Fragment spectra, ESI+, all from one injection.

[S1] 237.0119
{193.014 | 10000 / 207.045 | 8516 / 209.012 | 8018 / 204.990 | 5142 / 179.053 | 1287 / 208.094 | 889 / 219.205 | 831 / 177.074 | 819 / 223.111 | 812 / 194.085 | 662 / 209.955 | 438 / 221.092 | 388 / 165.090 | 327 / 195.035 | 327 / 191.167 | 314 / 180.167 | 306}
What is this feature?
Reads as inorganic or metal-containing ion. This scan alone may not settle the call. Retention 722 s.

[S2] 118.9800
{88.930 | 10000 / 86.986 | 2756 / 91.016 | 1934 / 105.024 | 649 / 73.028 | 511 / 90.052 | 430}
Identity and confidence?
Reads as inorganic or metal-containing ion. This scan alone may not settle the call. Retention 723 s.

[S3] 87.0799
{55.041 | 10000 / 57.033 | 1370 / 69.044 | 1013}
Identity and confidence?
Tentative composition C5H11O+. This scan alone may not settle the call. Much of the strong signal is not assigned to this ion. Retention 724 s.

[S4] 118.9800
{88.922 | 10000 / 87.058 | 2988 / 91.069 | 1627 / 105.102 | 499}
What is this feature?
Reads as inorganic or metal-containing ion. This scan alone may not settle the call. Retention 724 s.

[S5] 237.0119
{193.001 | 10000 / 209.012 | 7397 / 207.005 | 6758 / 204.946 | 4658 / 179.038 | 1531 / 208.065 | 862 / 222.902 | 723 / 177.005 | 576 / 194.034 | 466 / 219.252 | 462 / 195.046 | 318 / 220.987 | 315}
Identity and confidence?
Reads as inorganic or metal-containing ion. This scan alone may not settle the call. Retention 725 s.

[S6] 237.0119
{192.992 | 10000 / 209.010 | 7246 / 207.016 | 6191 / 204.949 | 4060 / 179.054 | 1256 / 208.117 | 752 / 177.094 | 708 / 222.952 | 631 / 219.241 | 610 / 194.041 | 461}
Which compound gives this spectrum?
Reads as inorganic or metal-containing ion. This scan alone may not settle the call. Retention 726 s.

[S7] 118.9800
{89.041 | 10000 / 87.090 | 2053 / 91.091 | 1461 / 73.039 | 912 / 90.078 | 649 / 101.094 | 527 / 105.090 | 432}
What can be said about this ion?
Reads as inorganic or metal-containing ion. This scan alone may not settle the call. Retention 727 s.

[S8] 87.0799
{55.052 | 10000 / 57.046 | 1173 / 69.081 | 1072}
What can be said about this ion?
Tentative composition C5H11O+. Much of the strong signal is not assigned to this ion. Retention 733 s.

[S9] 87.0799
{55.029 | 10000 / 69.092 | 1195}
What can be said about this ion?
Tentative composition C5H11O+. This scan alone may not settle the call. Much of the strong signal is not assigned to this ion. Retention 735 s.

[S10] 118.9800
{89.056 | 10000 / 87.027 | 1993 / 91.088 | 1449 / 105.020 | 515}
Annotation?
Reads as inorganic or metal-containing ion. This scan alone may not settle the call. Retention 758 s.

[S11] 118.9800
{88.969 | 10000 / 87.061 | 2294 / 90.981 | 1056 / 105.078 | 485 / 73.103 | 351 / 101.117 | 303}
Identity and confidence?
Reads as inorganic or metal-containing ion. This scan alone may not settle the call. Retention 762 s.

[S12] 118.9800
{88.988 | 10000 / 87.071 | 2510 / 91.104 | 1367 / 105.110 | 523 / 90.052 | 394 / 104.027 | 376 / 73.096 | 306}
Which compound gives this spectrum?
Reads as inorganic or metal-containing ion. This scan alone may not settle the call. Retention 764 s.

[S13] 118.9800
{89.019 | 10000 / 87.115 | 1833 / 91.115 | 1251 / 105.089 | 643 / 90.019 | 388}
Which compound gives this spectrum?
Reads as inorganic or metal-containing ion. This scan alone may not settle the call. Retention 766 s.

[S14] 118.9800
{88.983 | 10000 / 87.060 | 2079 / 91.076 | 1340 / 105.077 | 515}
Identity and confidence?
Reads as inorganic or metal-containing ion. This scan alone may not settle the call. Retention 770 s.

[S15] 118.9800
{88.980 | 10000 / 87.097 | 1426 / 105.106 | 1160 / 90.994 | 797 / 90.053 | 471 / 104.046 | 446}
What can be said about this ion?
Reads as inorganic or metal-containing ion. This scan alone may not settle the call. Retention 774 s.

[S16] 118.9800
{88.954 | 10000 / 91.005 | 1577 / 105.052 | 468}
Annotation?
Reads as inorganic or metal-containing ion. This scan alone may not settle the call. Retention 776 s.

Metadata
Instrument: LTQ Orbitrap Velos (Thermo Scientific)
Study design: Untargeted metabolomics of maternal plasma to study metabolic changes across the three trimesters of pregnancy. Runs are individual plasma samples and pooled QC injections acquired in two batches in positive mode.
Sample metadata: run type: pooled QC
Dataset: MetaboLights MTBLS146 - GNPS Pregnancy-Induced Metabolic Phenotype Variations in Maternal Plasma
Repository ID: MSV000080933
